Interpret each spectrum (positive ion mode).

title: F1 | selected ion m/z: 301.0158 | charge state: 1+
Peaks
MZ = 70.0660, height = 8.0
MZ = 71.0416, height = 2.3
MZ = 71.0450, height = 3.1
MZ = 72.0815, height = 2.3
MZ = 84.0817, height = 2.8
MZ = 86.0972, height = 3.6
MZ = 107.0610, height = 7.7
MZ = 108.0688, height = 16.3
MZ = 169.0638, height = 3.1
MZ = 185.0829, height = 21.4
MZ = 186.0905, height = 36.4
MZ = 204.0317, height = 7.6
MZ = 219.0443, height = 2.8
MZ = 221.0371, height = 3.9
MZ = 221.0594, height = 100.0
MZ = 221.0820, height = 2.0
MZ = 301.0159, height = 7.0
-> Ranked ion formulas (unconfirmed): C10H10ClN4O3S+ (score 0.38, explains 81%). Precursor loses SO3 to 221.0594. By mass alone: 70.0660 C4H8N+. RT = 62 s

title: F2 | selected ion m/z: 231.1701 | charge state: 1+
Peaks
MZ = 55.0553, height = 7.3, ann = C4H7+
MZ = 55.9353, height = 9.9
MZ = 57.0709, height = 4.9, ann = C4H9+
MZ = 67.0552, height = 5.6, ann = C5H7+
MZ = 69.0708, height = 9.8, ann = C5H9+
MZ = 72.0816, height = 100.0, ann = C4H10N+
MZ = 81.0708, height = 6.2, ann = C6H9+
MZ = 84.0815, height = 6.3, ann = C5H10N+
MZ = 84.9606, height = 13.8
MZ = 86.0972, height = 69.9, ann = C5H12N+
MZ = 91.0549, height = 7.3, ann = C7H7+
MZ = 93.0704, height = 6.0, ann = C7H9+
MZ = 95.0864, height = 4.8, ann = C7H11+
MZ = 111.0811, height = 5.2, ann = C7H11O+
MZ = 118.0868, height = 6.8, ann = C5H12NO2+
MZ = 128.0171, height = 4.7
MZ = 128.9511, height = 17.1
MZ = 129.0704, height = 4.8
MZ = 132.1021, height = 6.9, ann = C6H14NO2+ (C5H9NO lost)
MZ = 133.1018, height = 5.9, ann = C10H13+ (CH10N2O3 lost)
MZ = 135.9459, height = 7.9
MZ = 137.0462, height = 12.6
MZ = 146.9618, height = 9.0
MZ = 158.9616, height = 5.5
MZ = 161.9616, height = 5.1
MZ = 192.9119, height = 6.5
MZ = 213.1642, height = 8.7
MZ = 231.1735, height = 22.3, ann = C11H23N2O3+ precursor
-> Tentatively ValylIsoleucine, CCC(C)C(NC(=O)C(N)C(C)C)C(=O)O or a related isomer (C11H22N2O3, [M+H]+). RT = 77 s.
Chance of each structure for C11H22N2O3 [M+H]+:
ValylIsoleucine, CCC(C)C(NC(=O)C(N)C(C)C)C(=O)O, p=0.10
Valylleucine, CC(C)CC(NC(=O)C(N)C(C)C)C(=O)O, p=0.08
not listed, p=0.82

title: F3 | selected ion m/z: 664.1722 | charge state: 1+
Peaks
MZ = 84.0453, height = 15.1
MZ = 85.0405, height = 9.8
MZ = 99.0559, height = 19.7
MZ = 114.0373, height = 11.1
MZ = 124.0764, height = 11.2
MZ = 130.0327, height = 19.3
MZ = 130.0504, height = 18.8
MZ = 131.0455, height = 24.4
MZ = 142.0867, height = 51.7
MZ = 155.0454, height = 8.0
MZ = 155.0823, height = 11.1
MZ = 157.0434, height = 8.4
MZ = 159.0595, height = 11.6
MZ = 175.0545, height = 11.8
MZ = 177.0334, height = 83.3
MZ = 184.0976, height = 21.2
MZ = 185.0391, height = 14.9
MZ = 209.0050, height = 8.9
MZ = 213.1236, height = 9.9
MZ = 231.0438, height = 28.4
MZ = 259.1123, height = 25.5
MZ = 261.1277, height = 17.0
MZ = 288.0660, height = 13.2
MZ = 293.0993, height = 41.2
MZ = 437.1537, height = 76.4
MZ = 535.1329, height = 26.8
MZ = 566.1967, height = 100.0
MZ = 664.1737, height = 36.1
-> Precursor loses C5H7NO3 to 535.1329. By mass alone: 155.0823 C7H11N2O2+, 155.0454 C6H7N2O3+, 130.0504 C5H8NO3+, 124.0764 C7H10NO+, 99.0559 C4H7N2O+, 85.0405 C3H5N2O+, 84.0453 C4H6NO+. RT = 80 s

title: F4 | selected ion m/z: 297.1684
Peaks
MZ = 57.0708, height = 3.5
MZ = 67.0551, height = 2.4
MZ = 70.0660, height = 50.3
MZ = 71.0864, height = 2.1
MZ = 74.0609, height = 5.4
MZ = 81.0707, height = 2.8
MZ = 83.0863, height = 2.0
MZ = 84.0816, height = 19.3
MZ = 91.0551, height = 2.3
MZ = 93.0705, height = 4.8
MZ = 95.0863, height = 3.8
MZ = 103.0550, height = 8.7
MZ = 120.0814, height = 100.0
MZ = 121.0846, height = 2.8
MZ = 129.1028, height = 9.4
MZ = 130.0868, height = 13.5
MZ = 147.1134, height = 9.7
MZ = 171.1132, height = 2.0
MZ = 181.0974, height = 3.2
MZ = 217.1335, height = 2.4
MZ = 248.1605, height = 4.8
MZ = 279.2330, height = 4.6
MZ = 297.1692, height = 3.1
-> By mass alone: 147.1134 C6H15N2O2+, 120.0814 C8H10N+, 103.0550 C8H7+, 84.0816 C5H10N+, 74.0609 C3H8NO+, 70.0660 C4H8N+. RT = 87 s

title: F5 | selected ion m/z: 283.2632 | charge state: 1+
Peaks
MZ = 55.0552, height = 56.9, ann = C4H7+
MZ = 57.0708, height = 77.6, ann = C4H9+
MZ = 67.0551, height = 32.9, ann = C5H7+
MZ = 69.0707, height = 100.0, ann = C5H9+
MZ = 71.0864, height = 58.9, ann = C5H11+
MZ = 79.0550, height = 20.7, ann = C6H7+
MZ = 81.0707, height = 59.5, ann = C6H9+
MZ = 83.0863, height = 57.1, ann = C6H11+
MZ = 84.0452, height = 43.4
MZ = 85.1019, height = 25.8, ann = C6H13+
MZ = 93.0705, height = 37.5, ann = C7H9+
MZ = 95.0862, height = 72.1, ann = C7H11+
MZ = 97.0654, height = 29.3, ann = C6H9O+
MZ = 97.1018, height = 40.4, ann = C7H13+
MZ = 107.0861, height = 35.6, ann = C8H11+
MZ = 109.1017, height = 28.4, ann = C8H13+
MZ = 111.1175, height = 13.4, ann = C8H15+
MZ = 121.1017, height = 40.0, ann = C9H13+
MZ = 125.0964, height = 14.2, ann = C8H13O+
MZ = 130.0503, height = 24.6
MZ = 135.1171, height = 31.2, ann = C10H15+
MZ = 149.1333, height = 28.9, ann = C11H17+
MZ = 163.1487, height = 20.5
MZ = 167.1437, height = 16.2, ann = C11H19O+
MZ = 181.1594, height = 13.7, ann = C12H21O+
MZ = 247.2421, height = 40.4
MZ = 265.2531, height = 31.3, ann = C18H33O+ (H2O lost)
MZ = 283.2627, height = 34.1, ann = C18H35O2+ precursor
-> C18H35O2+; most likely C18H34O2 as [M+H]+. No structure assigned. RT = 90 s

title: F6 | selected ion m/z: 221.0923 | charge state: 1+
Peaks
MZ = 58.0296, height = 4.4, ann = C2H4NO+
MZ = 81.0706, height = 2.9
MZ = 90.0379, height = 2.8
MZ = 91.0548, height = 17.0, ann = C7H7+
MZ = 95.0861, height = 2.8
MZ = 104.1076, height = 2.2
MZ = 105.0704, height = 2.4
MZ = 107.0498, height = 11.7, ann = C7H7O+
MZ = 108.0687, height = 7.0
MZ = 115.0508, height = 12.4, ann = C4H7N2O2+
MZ = 119.0496, height = 14.7, ann = C8H7O+
MZ = 135.0684, height = 12.1, ann = C8H9NO+•
MZ = 136.0761, height = 49.7, ann = C8H10NO+ (C3H3NO2 lost)
MZ = 150.0919, height = 3.5
MZ = 161.0481, height = 4.8
MZ = 161.0711, height = 8.7, ann = C9H9N2O+ (C2H4O2 lost)
MZ = 176.0712, height = 3.3
MZ = 178.0741, height = 5.4
MZ = 185.0825, height = 9.5
MZ = 186.0907, height = 16.5
MZ = 193.0978, height = 100.0, ann = C10H13N2O2+ (CO lost)
MZ = 221.0925, height = 45.5, ann = C11H13N2O3+ precursor
-> Best ion formula, uncertain: C11H13N2O3+. RT = 92 s.
Chance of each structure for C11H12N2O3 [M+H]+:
O=C1CNC(=O)C(Cc2ccc(O)cc2)N1, p=0.21
not listed, p=0.79

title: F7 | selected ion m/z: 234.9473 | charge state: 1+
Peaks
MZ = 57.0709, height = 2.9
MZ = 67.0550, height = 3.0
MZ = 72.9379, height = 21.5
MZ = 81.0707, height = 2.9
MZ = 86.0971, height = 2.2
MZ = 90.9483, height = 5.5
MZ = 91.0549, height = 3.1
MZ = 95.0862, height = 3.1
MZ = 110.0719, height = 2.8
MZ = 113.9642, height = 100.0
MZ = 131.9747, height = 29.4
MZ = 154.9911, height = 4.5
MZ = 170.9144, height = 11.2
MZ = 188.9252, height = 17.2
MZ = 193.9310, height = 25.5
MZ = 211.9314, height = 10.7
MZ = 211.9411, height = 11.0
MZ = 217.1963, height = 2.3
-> Likely inorganic or metal-containing ion. RT = 92 s

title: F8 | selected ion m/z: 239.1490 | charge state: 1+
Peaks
MZ = 55.0551, height = 2.4
MZ = 55.9353, height = 3.4
MZ = 57.0708, height = 6.3, ann = C4H9+
MZ = 67.0551, height = 5.7, ann = C5H7+
MZ = 69.0707, height = 3.7
MZ = 71.0863, height = 3.3
MZ = 81.0706, height = 6.5, ann = C6H9+
MZ = 89.0605, height = 100.0, ann = C4H9O2+ from *CCOCCO
MZ = 95.0862, height = 7.5, ann = C7H11+
MZ = 109.1019, height = 2.8
MZ = 117.9600, height = 3.1
MZ = 125.0156, height = 4.8
MZ = 126.0192, height = 5.2
MZ = 133.0864, height = 47.0, ann = C6H13O3+ from *CCOCCOCCO
MZ = 151.0969, height = 3.9
MZ = 177.1129, height = 5.8, ann = C8H17O4+ from *CCOCCOCCOCCO
MZ = 195.1237, height = 2.5
MZ = 208.0613, height = 2.1
MZ = 215.9106, height = 3.3
MZ = 221.0931, height = 2.2
MZ = 239.1491, height = 15.2, ann = C10H23O6+ precursor
-> [M+H]+ of C10H22O6, probably pentaethylene glycol, OCCOCCOCCOCCOCCO. Class: Organooxygen compounds. RT = 108 s.
Chance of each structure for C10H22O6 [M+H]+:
pentaethylene glycol, OCCOCCOCCOCCOCCO, p=0.86
not listed, p=0.14

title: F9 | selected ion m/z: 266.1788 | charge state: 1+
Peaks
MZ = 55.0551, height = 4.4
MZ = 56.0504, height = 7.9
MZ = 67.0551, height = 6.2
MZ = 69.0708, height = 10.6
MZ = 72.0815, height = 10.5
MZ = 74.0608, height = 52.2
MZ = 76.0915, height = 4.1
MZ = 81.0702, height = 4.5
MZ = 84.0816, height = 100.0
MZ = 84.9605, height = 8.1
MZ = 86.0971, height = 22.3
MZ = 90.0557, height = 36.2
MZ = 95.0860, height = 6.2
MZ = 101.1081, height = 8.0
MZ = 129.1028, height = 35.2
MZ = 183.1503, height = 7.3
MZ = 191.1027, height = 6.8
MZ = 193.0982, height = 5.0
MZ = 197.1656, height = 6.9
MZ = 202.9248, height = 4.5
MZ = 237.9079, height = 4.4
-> By mass alone: 90.0557 C3H8NO2+, 86.0971 C5H12N+, 74.0608 C3H8NO+, 72.0815 C4H10N+, 56.0504 C3H6N+. RT = 111 s

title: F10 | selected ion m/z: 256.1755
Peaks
MZ = 55.0551, height = 5.5, ann = C4H7+
MZ = 57.0708, height = 15.1, ann = C4H9+
MZ = 67.0549, height = 2.4
MZ = 69.0708, height = 7.9, ann = C5H9+
MZ = 70.0741, height = 3.2
MZ = 71.0865, height = 6.3, ann = C5H11+
MZ = 74.0608, height = 5.7
MZ = 81.0706, height = 3.5
MZ = 83.0863, height = 3.2
MZ = 84.9606, height = 3.6
MZ = 85.1017, height = 2.3
MZ = 88.0764, height = 15.5
MZ = 89.0604, height = 84.4, ann = C4H9O2+ from *CCOCCO
MZ = 95.0862, height = 2.7
MZ = 97.1017, height = 3.4
MZ = 102.0922, height = 7.7
MZ = 116.1075, height = 2.6
MZ = 120.0448, height = 5.1
MZ = 121.0290, height = 2.4
MZ = 133.0864, height = 49.2, ann = C6H13O3+ from *CCOCCOCCO
MZ = 151.0966, height = 5.1, ann = C6H15O4+ from *OCCOCCOCCO
MZ = 176.9389, height = 3.1
MZ = 177.1127, height = 7.9, ann = C8H17O4+ from *CCOCCOCCOCCO
MZ = 195.1231, height = 3.5
MZ = 220.2149, height = 3.3
MZ = 232.9287, height = 3.2
MZ = 238.2243, height = 2.8
MZ = 239.1495, height = 100.0, ann = C10H23O6+ (NH3 lost)
-> [M+NH4]+ of C10H22O6, probably pentaethylene glycol, OCCOCCOCCOCCOCCO. Class: Organooxygen compounds. RT = 114 s.
Chance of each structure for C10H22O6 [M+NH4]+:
pentaethylene glycol, OCCOCCOCCOCCOCCO, p=0.87
not listed, p=0.13

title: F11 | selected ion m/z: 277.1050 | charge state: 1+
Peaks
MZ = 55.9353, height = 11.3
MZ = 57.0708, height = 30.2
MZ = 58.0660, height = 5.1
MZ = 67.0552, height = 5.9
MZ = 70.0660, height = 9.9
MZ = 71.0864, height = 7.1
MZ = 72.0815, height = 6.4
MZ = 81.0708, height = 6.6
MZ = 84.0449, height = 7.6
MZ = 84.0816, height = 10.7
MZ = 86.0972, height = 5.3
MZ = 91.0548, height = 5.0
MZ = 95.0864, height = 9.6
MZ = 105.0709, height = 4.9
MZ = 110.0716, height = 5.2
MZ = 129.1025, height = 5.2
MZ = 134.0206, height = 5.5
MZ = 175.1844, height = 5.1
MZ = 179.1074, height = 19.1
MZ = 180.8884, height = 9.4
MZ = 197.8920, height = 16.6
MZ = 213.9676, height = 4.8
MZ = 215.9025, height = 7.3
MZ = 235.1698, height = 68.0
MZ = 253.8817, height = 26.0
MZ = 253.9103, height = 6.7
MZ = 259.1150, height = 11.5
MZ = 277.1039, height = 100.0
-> By mass alone: 110.0716 C5H8N3+, 105.0709 C8H9+, 95.0864 C7H11+, 91.0548 C7H7+, 86.0972 C5H12N+, 84.0816 C5H10N+, 84.0449 C4H6NO+, 81.0708 C6H9+, 72.0815 C4H10N+, 71.0864 C5H11+, 70.0660 C4H8N+, 67.0552 C5H7+, 58.0660 C3H8N+, 57.0708 C4H9+. RT = 116 s

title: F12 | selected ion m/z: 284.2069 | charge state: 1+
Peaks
MZ = 55.0552, height = 5.2, ann = C4H7+
MZ = 56.0505, height = 4.9
MZ = 57.0709, height = 8.3, ann = C4H9+
MZ = 67.0552, height = 4.5, ann = C5H7+
MZ = 69.0709, height = 6.4, ann = C5H9+
MZ = 70.0662, height = 10.0
MZ = 70.0741, height = 3.9
MZ = 71.0864, height = 4.4, ann = C5H11+
MZ = 74.0608, height = 3.8
MZ = 81.0708, height = 3.9
MZ = 83.0864, height = 5.4, ann = C6H11+
MZ = 84.0452, height = 10.0
MZ = 84.0816, height = 7.6
MZ = 86.0975, height = 3.1
MZ = 88.0763, height = 3.3
MZ = 89.0604, height = 34.7, ann = C4H9O2+
MZ = 91.0549, height = 11.7, ann = C7H7+
MZ = 97.1015, height = 3.1
MZ = 110.0720, height = 5.8
MZ = 129.1030, height = 3.3
MZ = 130.0507, height = 3.9
MZ = 133.0866, height = 25.5, ann = C6H13O3+
MZ = 146.0609, height = 7.1
MZ = 151.0976, height = 3.0
MZ = 177.1134, height = 6.9
MZ = 217.0622, height = 3.4
MZ = 239.1496, height = 100.0, ann = C10H23O6+ (C2H7N lost)
MZ = 284.2079, height = 4.8, ann = C12H30NO6+ precursor
-> Best ion formula, uncertain: C12H30NO6+. The call may need more than this one scan. RT = 118 s.
Chance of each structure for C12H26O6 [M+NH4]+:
3,6,9,12,15-Pentaoxaheptadecan-1-ol, CCOCCOCCOCCOCCOCCO, p=0.38
not listed, p=0.62

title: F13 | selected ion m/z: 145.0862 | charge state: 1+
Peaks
MZ = 53.0395, height = 5.0, ann = C4H5+ (C3H8O3 lost)
MZ = 55.0188, height = 2.6
MZ = 56.9657, height = 2.4
MZ = 57.0344, height = 60.0, ann = C3H5O+ (C4H8O2 lost)
MZ = 60.9874, height = 2.0
MZ = 62.9300, height = 4.9
MZ = 70.8866, height = 2.1
MZ = 71.0500, height = 100.0, ann = C4H7O+ (C3H6O2 lost)
MZ = 78.9979, height = 4.9
MZ = 81.0342, height = 5.7, ann = C5H5O+ (C2H8O2 lost)
MZ = 84.9605, height = 6.0
MZ = 85.0293, height = 4.1, ann = C4H5O2+ (C3H8O lost)
MZ = 89.0605, height = 44.1, ann = C4H9O2+ (C3H4O lost)
MZ = 97.0084, height = 7.7
MZ = 99.0448, height = 73.2, ann = C5H7O2+ (C2H6O lost)
MZ = 101.0241, height = 2.4
MZ = 104.0096, height = 3.1
MZ = 117.0704, height = 3.2
MZ = 121.9667, height = 13.0
MZ = 122.0199, height = 91.6
MZ = 127.0395, height = 16.5
MZ = 131.0182, height = 3.4
MZ = 145.0863, height = 30.9, ann = C7H13O3+ precursor
-> The ion is C7H13O3+. RT = 119 s.
Chance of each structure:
1-butyrylglycerol, CCCC(=O)OCC(O)CO as [M+H-H2O]+, p=0.21
3-oxopropyl butanoate, CCCC(=O)OCCC=O as [M+H]+, p=0.03
not listed, p=0.76

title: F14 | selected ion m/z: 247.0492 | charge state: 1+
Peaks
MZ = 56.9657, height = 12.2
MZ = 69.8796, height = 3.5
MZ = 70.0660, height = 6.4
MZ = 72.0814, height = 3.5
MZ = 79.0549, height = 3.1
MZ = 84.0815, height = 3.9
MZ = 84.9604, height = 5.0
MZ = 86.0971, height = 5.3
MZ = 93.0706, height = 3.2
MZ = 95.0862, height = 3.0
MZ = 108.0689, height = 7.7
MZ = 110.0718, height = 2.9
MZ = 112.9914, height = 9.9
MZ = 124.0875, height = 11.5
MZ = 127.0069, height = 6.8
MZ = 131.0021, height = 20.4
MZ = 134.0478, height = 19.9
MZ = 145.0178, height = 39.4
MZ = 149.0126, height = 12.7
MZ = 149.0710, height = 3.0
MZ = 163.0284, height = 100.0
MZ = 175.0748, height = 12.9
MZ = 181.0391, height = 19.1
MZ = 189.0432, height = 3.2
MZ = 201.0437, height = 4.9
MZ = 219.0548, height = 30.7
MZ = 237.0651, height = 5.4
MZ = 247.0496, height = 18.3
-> Probably not a sample metabolite as such: calcium adduct ion, CaC8H15O6+. RT = 121 s

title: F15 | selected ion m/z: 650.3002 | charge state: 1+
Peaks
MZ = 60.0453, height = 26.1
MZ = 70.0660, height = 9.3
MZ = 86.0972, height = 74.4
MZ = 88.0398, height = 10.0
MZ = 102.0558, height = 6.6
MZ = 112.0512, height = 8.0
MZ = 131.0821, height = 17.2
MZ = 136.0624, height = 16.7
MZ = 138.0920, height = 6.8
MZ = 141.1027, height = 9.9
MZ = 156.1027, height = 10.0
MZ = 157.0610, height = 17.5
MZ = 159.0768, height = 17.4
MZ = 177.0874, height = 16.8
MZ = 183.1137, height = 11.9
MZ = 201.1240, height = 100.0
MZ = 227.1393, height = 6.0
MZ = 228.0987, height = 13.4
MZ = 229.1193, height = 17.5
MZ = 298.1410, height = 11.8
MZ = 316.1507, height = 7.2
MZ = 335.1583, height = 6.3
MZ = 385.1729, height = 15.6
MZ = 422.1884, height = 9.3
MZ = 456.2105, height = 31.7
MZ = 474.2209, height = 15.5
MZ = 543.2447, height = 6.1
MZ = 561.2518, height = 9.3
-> By mass alone: 159.0768 C6H11N2O3+, 157.0610 C6H9N2O3+, 156.1027 C8H14NO2+, 138.0920 C8H12NO+, 131.0821 C5H11N2O2+, 112.0512 C4H6N3O+, 102.0558 C4H8NO2+, 88.0398 C3H6NO2+, 86.0972 C5H12N+, 70.0660 C4H8N+, 60.0453 C2H6NO+. RT = 121 s

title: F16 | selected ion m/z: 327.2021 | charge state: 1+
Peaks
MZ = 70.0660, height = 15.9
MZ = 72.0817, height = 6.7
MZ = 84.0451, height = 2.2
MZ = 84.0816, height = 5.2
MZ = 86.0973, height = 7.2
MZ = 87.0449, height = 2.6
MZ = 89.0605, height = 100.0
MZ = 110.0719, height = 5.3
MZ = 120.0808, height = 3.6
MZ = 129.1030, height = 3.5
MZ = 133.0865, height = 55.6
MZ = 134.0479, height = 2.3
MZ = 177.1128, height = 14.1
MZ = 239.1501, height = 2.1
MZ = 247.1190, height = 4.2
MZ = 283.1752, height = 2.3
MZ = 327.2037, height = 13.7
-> Ranked ion formulas (unconfirmed): C15H27N4O4+ (score 0.25, explains 88%). By mass alone: 110.0719 C5H8N3+, 89.0605 C4H9O2+, 86.0973 C5H12N+, 84.0816 C5H10N+, 72.0817 C4H10N+, 70.0660 C4H8N+. RT = 133 s

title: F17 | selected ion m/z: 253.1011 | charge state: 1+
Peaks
MZ = 55.0189, height = 2.5
MZ = 55.0552, height = 1.6
MZ = 67.0552, height = 1.7
MZ = 69.0709, height = 2.2
MZ = 70.0661, height = 2.8, ann = C4H8N+
MZ = 73.0293, height = 2.7
MZ = 81.0706, height = 3.0, ann = C6H9+
MZ = 83.0864, height = 1.5
MZ = 84.0817, height = 2.4
MZ = 86.0972, height = 2.1
MZ = 91.0549, height = 1.8
MZ = 95.0863, height = 3.2, ann = C7H11+
MZ = 103.0550, height = 4.8, ann = C8H7+
MZ = 105.0704, height = 3.5, ann = C8H9+
MZ = 109.1018, height = 1.5
MZ = 118.0657, height = 2.0
MZ = 120.0813, height = 10.3, ann = C8H10N+
MZ = 122.0970, height = 8.4, ann = C8H12N+
MZ = 130.0657, height = 9.0, ann = C9H8N+
MZ = 132.0687, height = 10.1, ann = C8H8N2+•
MZ = 147.0922, height = 69.2, ann = C9H11N2+
MZ = 148.0763, height = 3.3, ann = C9H10NO+
MZ = 164.0533, height = 10.2, ann = C9H10NS+ (C3H7NO2 lost)
MZ = 181.0800, height = 18.7, ann = C9H13N2S+ (C3H4O2 lost)
MZ = 235.0924, height = 1.9
MZ = 253.1013, height = 100.0, ann = C12H17N2O2S+ precursor
-> C12H17N2O2S+; most likely C12H16N2O2S as [M+H]+. No structure assigned. RT = 137 s.
Chance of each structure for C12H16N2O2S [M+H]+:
Cc1cccc(C)c1N=C(N)SCCC(=O)O (in silico), p=0.17
not listed, p=0.83

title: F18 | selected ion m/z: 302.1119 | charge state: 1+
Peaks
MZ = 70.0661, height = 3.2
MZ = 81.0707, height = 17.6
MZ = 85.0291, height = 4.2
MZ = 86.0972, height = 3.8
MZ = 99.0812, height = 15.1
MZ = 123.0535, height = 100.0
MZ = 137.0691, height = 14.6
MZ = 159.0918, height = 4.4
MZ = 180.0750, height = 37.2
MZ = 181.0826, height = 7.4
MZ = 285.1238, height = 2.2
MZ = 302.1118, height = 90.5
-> By mass alone: 99.0812 C6H11O+, 81.0707 C6H9+. RT = 137 s

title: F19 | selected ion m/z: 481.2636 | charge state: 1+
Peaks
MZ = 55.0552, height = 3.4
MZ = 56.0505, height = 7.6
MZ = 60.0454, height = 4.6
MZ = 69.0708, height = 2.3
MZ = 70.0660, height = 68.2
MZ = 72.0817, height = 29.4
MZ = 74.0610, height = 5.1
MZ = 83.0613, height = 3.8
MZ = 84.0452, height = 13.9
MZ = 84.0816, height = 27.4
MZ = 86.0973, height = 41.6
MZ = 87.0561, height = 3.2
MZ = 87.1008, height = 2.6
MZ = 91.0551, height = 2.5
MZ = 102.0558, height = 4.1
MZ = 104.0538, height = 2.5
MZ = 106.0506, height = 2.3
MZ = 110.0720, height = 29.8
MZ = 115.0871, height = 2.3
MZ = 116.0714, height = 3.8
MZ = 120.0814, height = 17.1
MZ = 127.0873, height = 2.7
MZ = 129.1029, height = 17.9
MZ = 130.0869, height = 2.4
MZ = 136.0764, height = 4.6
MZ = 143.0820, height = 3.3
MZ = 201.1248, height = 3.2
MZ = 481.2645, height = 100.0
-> By mass alone: 136.0764 C8H10NO+, 129.1029 C6H13N2O+, 120.0814 C8H10N+, 116.0714 C5H10NO2+, 110.0720 C5H8N3+, 102.0558 C4H8NO2+, 86.0973 C5H12N+, 84.0816 C5H10N+, 84.0452 C4H6NO+, 83.0613 C4H7N2+, 74.0610 C3H8NO+, 72.0817 C4H10N+, 70.0660 C4H8N+, 60.0454 C2H6NO+, 56.0505 C3H6N+, 55.0552 C4H7+. RT = 138 s

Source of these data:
Sample origin: Mus musculus
MS platform: Q Exactive Plus
Material: lung tissue
Treatment: uninfected control
Health: healthy
Extract: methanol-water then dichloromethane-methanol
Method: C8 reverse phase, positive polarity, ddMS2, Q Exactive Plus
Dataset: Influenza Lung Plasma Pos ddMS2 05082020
